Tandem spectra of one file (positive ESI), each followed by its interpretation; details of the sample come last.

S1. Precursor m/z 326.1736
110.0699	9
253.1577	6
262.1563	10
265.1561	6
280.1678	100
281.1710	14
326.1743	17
Likely formula C15H23N3O5 ([M+H]+, ion C15H24N3O5+). Class: Carboxylic acids and derivatives. Confidence 0.81. Retention 2.0 min.
Possible structures for C15H23N3O5 [M+H]+ (probability): O=C(O)CCCCCCCC(=O)NC(Cc1cnc[nH]1)C(=O)O (in silico) 0.20; not listed 0.80
Peak assignments: 326.1743: C15H24N3O5+ precursor; 280.1678: C14H22N3O3+ (loss of CH2O2); 265.1561: C14H21N2O3+ (loss of CH3NO2); 262.1563: C14H20N3O2+ (loss of CH2O2 + H2O)

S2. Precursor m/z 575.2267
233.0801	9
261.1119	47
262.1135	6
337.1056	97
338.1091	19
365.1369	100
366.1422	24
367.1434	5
Likely formula C31H36O9 ([M+Na]+, ion C31H36NaO9+). Confidence 0.80. Retention 0.2 min.

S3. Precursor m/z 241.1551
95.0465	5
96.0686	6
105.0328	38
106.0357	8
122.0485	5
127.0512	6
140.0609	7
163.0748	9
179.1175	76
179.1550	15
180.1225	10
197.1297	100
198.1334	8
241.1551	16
Tentative formulas, best first: C12H21N2O3+ (score 0.59, explains 71%). Top candidate: [M+H]+ of C12H20N2O3. Assuming C12H21N2O3+: main product ions: 197.1297 C10H17N2O2+, 179.1550 C11H19N2+, 179.1175 C10H15N2O+, 163.0748 C10H11O2+, 127.0512 C5H7N2O2+, 105.0328 C7H5O+. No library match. Retention 1.5 min.

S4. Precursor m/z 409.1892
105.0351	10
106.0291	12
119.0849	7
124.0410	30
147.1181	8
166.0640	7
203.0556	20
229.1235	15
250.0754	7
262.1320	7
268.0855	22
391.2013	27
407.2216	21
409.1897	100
Precursor loses C6H12O6 to 229.1235. Low-mass fragments fit 147.1181 C11H15+. Formula: undetermined. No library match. Retention 2.8 min.

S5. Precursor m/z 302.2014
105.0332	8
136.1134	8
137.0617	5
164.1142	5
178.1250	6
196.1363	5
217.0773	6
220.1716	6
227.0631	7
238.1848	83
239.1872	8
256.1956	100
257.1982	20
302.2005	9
Precursor loses CH2O2 to 256.1956, CH2O2 + H2O to 238.1848. Low-mass fragments fit 136.1134 C9H14N+. Formula: undetermined. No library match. Retention 3.1 min.

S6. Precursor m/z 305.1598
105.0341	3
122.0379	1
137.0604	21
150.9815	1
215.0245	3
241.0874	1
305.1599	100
[M+Na]+ of C12H26O7, probably Hexaethylene glycol, OCCOCCOCCOCCOCCOCCO. Another ion of the same compound would help confirm this. Confidence 0.74. Retention 2.0 min.
Peak assignments: 305.1599: C12H26NaO7+ precursor; 137.0604: C8H9O2+; 105.0341: C7H5O+

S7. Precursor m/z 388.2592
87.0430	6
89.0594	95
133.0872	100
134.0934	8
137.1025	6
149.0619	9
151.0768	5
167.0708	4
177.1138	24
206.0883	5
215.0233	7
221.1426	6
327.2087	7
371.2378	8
[M+NH4]+ of C16H34O9, probably Octaethylene glycol, OCCOCCOCCOCCOCCOCCOCCOCCO. Class: Organooxygen compounds. Confidence 0.88. Retention 2.9 min.
Possible structures for C16H34O9 [M+NH4]+ (probability): Octaethylene glycol, OCCOCCOCCOCCOCCOCCOCCOCCO 0.88; not listed 0.12
Peak assignments: 177.1138: C8H17O4+; 167.0708: C9H11O3+; 151.0768: C9H11O2+; 133.0872: C6H13O3+; 89.0594: C4H9O2+; 87.0430: C4H7O2+

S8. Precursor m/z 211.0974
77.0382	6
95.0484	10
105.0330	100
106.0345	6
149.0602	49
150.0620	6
[M+H]+ of C11H14O4, probably 2-(2-Hydroxyethoxy)ethyl benzoate, O=C(OCCOCCO)c1ccccc1. Class: Benzene and substituted derivatives. Confidence 0.75. Retention 1.2 min.
Possible structures for C11H14O4 [M+H]+ (probability): 2-(2-Hydroxyethoxy)ethyl benzoate, O=C(OCCOCCO)c1ccccc1 0.75; not listed 0.25
Peak assignments: 149.0602: C9H9O2+ (loss of C2H6O2); 105.0330: C7H5O+ benzoyl; 95.0484: C6H7O+; 77.0382: C6H5+ phenyl

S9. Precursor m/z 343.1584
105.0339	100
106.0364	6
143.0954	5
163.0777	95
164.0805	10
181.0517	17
Ion formula C20H23O5+; adduct and structure open. This scan alone may not settle the call. Much of the strong signal is not assigned to this ion. Retention 2.9 min.

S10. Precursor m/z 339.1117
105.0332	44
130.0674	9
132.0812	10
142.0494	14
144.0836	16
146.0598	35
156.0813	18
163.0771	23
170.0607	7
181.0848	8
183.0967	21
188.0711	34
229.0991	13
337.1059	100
Precursor loses C6H8O6 to 163.0771. Low-mass fragments fit 156.0813 C11H10N+, 132.0812 C9H10N+. Formula: undetermined. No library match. Retention 1.3 min.

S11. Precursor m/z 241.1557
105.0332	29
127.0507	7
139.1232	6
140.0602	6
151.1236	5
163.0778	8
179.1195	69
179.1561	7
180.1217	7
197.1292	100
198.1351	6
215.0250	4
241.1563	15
Best ion formula, uncertain: C12H21N2O3+. The call may need more than this one scan. Confidence 0.59. Retention 1.5 min.
Possible structures for C12H20N2O3 [M+H]+ (probability): CCC(C)C(NC(=O)C1=NCCCC1)C(=O)O (in silico) 0.07; CC(C)CC(NC(=O)C1=NCCCC1)C(=O)O (in silico) 0.03; not listed 0.90
Peak assignments: 241.1563: C12H21N2O3+ precursor; 197.1292: C10H17N2O2+ (loss of C2H4O); 179.1195: C10H15N2O+ (loss of C2H6O2); 151.1236: C9H15N2+ (loss of C3H6O3); 139.1232: C8H15N2+; 127.0507: C5H7N2O2+; 105.0332: C7H5O+

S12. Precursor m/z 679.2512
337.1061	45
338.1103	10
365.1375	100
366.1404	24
Tentative formulas, best first: C29H43O18+ (score 0.17, explains 100%). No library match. Retention 0.8 min.

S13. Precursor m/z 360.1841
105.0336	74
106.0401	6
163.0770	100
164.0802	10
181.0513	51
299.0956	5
Ion formula C20H26NO5+; adduct and structure open. This scan alone may not settle the call. Confidence 0.92. Retention 2.3 min.
Peak assignments: 181.0513: C12H7NO+•; 105.0336: C7H5O+

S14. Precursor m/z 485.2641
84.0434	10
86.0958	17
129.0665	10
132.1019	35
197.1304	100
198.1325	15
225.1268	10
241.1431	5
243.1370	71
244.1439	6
Best ion formula, uncertain: C22H37N4O8+. Class: Carboxylic acids and derivatives. Confidence 0.90. Retention 2.4 min.
Peak assignments: 244.1439: C14H18N3O+; 241.1431: C13H21O4+; 225.1268: C16H17O+; 132.1019: C6H14NO2+; 129.0665: C5H9N2O2+; 86.0958: C5H12N+

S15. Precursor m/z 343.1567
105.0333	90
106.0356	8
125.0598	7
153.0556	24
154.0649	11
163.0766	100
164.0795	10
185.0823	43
[M+H]+ of C20H22O5; best candidate, uncertain: Di(propylene glycol) dibenzoate, CC(COCC(C)OC(=O)c1ccccc1)OC(=O)c1ccccc1. Class: Benzene and substituted derivatives. Confidence 0.58. Retention 2.3 min.
Possible structures for C20H22O5 [M+H]+ (probability): Di(propylene glycol) dibenzoate, CC(COCC(C)OC(=O)c1ccccc1)OC(=O)c1ccccc1 0.58; 2-(2-benzoyloxypropoxy)propyl benzoate, CC(COC(=O)c1ccccc1)OCC(C)OC(=O)c1ccccc1 0.11; 3-(3-benzoyloxypropoxy)propyl benzoate, O=C(OCCCOCCCOC(=O)c1ccccc1)c1ccccc1 0.10; 2-(1-benzoyloxypropan-2-yloxy)propyl benzoate, CC(COC(=O)c1ccccc1)OC(C)COC(=O)c1ccccc1 0.09; not listed 0.12
Peak assignments: 185.0823: C9H13O4+; 163.0766: C10H11O2+; 153.0556: C8H9O3+; 125.0598: C7H9O2+; 105.0333: C7H5O+

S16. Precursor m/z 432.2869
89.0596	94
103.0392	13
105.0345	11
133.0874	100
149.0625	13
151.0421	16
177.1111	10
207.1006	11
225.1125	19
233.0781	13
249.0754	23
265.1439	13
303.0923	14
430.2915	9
Best ion formula, uncertain: C24H38N3O4+. Confidence 0.79. Retention 3.0 min.
Peak assignments: 265.1439: C15H21O4+; 249.0754: C11H11N3O4+•; 233.0781: C11H11N3O3+•; 225.1125: C12H17O4+; 105.0345: C7H5O+; 103.0392: C4H7O3+

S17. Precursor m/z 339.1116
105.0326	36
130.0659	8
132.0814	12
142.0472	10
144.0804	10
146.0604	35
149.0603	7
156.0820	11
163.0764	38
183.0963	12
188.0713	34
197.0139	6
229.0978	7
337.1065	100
Precursor loses C6H8O6 to 163.0764. Low-mass fragments fit 156.0820 C11H10N+, 132.0814 C9H10N+, 130.0659 C9H8N+. Formula: undetermined. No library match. Retention 1.3 min.

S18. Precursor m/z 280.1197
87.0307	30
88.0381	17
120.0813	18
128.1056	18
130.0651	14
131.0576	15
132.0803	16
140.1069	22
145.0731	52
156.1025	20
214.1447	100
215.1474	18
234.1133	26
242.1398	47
Best ion formula, uncertain: C14H18NO5+. Confidence 0.69. Retention 0.7 min.
Peak assignments: 234.1133: C13H16NO3+ (loss of CH2O2); 156.1025: C8H14NO2+; 140.1069: C8H14NO+; 132.0803: C9H10N+; 130.0651: C9H8N+; 120.0813: C8H10N+

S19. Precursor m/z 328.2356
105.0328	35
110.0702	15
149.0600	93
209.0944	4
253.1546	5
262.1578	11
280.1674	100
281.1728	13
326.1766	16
Formula: undetermined. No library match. Retention 2.1 min.

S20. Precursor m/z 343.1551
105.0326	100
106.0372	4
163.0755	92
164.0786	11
[M+H]+ of C20H22O5; best candidate, uncertain: Di(propylene glycol) dibenzoate, CC(COCC(C)OC(=O)c1ccccc1)OC(=O)c1ccccc1. Class: Benzene and substituted derivatives. Confidence 0.61. Retention 0.1 min.
Possible structures for C20H22O5 [M+H]+ (probability): Di(propylene glycol) dibenzoate, CC(COCC(C)OC(=O)c1ccccc1)OC(=O)c1ccccc1 0.61; 2-(2-benzoyloxypropoxy)propyl benzoate, CC(COC(=O)c1ccccc1)OCC(C)OC(=O)c1ccccc1 0.11; 3-(3-benzoyloxypropoxy)propyl benzoate, O=C(OCCCOCCCOC(=O)c1ccccc1)c1ccccc1 0.10; 2-(1-benzoyloxypropan-2-yloxy)propyl benzoate, CC(COC(=O)c1ccccc1)OC(C)COC(=O)c1ccccc1 0.09; not listed 0.09
Peak assignments: 163.0755: C10H11O2+; 105.0326: C7H5O+

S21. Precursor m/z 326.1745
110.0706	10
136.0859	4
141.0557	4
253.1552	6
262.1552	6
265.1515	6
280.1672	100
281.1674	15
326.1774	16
Likely formula C15H23N3O5 ([M+H]+, ion C15H24N3O5+). Class: Carboxylic acids and derivatives. Confidence 0.81. Retention 1.9 min.
Possible structures for C15H23N3O5 [M+H]+ (probability): O=C(O)CCCCCCCC(=O)NC(Cc1cnc[nH]1)C(=O)O (in silico) 0.20; not listed 0.80
Peak assignments: 280.1672: C14H22N3O3+ (loss of CH2O2); 262.1552: C14H20N3O2+ (loss of CH2O2 + H2O); 253.1552: C13H21N2O3+ (loss of C2H3NO2); 141.0557: C7H9O3+; 136.0859: C7H10N3+; 110.0706: C5H8N3+

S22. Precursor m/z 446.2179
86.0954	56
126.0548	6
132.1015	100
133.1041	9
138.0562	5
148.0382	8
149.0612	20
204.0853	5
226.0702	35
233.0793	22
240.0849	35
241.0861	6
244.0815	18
Low-mass fragments fit 86.0954 C5H12N+. Tentative formulas, best first: C22H33NNaO7+ (score 0.12, explains 91%). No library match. Retention 0.5 min.

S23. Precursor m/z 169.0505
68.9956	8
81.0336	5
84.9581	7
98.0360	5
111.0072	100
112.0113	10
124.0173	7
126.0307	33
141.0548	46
[M+H]+ of C8H8O4; best candidate, uncertain: 2,6-Dimethoxyquinone, COC1=CC(=O)C=C(OC)C1=O. Confidence 0.60. Retention 1.8 min.
Possible structures for C8H8O4 [M+H]+ (probability): 2,6-Dimethoxyquinone, COC1=CC(=O)C=C(OC)C1=O 0.60; 2,5-Dimethoxy-1,4-benzoquinone, COC1=CC(=O)C(OC)=CC1=O 0.14; 4,5-dimethoxycyclohexa-3,5-diene-1,2-dione, COC1=CC(=O)C(=O)C=C1OC 0.05; 3,5-dimethoxycyclohexa-3,5-diene-1,2-dione, COC1=CC(=O)C(=O)C(OC)=C1 0.04; not listed 0.17
Peak assignments: 141.0548: C7H9O3+ (loss of CO); 126.0307: C6H6O3+•; 111.0072: C5H3O3+ (loss of C3H6O); 81.0336: C5H5O+ (loss of C3H4O3)

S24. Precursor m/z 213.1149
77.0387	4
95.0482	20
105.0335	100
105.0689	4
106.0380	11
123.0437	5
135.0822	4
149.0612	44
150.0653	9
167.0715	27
Likely formula C11H16O4 ([M+H]+, ion C11H17O4+). This scan alone may not settle the call. Confidence 0.71. Retention 2.5 min.
Possible structures for C11H16O4 [M+H]+ (probability): 4-(3-hydroxypropyl)-2,6-dimethoxyphenol, COc1cc(CCCO)cc(OC)c1O 0.09; 2-[2-hydroxyethoxy(phenyl)methoxy]ethanol, OCCOC(OCCO)c1ccccc1 0.03; not listed 0.88
Peak assignments: 167.0715: C9H11O3+ (loss of C2H6O); 149.0612: C9H9O2+ (loss of C2H8O2); 123.0437: C7H7O2+ (loss of C4H10O2); 105.0689: C8H9+; 105.0335: C7H5O+; 95.0482: C6H7O+; 77.0387: C6H5+

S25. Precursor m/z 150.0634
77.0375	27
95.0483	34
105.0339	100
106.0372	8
Ion formula C9H9O2+; adduct and structure open. What was isolated is the M+1 isotope of that ion. Confidence 0.94. Retention 0.7 min.

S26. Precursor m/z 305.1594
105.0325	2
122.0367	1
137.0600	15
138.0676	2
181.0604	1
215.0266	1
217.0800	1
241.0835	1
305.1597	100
[M+Na]+ of C12H26O7, probably Hexaethylene glycol, OCCOCCOCCOCCOCCOCCO. Another ion of the same compound would help confirm this. Confidence 0.78. Retention 2.1 min.
Peak assignments: 305.1597: C12H26NaO7+ precursor; 138.0676: C8H10O2+•; 137.0600: C8H9O2+

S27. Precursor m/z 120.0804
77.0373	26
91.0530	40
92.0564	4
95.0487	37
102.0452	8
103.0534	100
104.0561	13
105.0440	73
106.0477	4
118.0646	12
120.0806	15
Ion formula C8H10N+; adduct and structure open. This scan alone may not settle the call. Retention 0.5 min.

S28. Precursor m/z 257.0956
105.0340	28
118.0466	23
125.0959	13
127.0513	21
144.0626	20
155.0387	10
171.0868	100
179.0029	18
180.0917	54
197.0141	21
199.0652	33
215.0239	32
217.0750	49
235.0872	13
Reads as metal adduct ion. Confidence 0.50. Retention 1.0 min.

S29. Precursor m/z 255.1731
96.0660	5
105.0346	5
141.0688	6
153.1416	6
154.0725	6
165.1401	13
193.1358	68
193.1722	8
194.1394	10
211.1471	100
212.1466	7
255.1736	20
Best ion formula, uncertain: C13H23N2O3+. This scan alone may not settle the call. Much of the strong signal is not assigned to this ion. Retention 2.4 min.

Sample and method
Organism: Homo sapiens
Mass spectrometer: maXis
Study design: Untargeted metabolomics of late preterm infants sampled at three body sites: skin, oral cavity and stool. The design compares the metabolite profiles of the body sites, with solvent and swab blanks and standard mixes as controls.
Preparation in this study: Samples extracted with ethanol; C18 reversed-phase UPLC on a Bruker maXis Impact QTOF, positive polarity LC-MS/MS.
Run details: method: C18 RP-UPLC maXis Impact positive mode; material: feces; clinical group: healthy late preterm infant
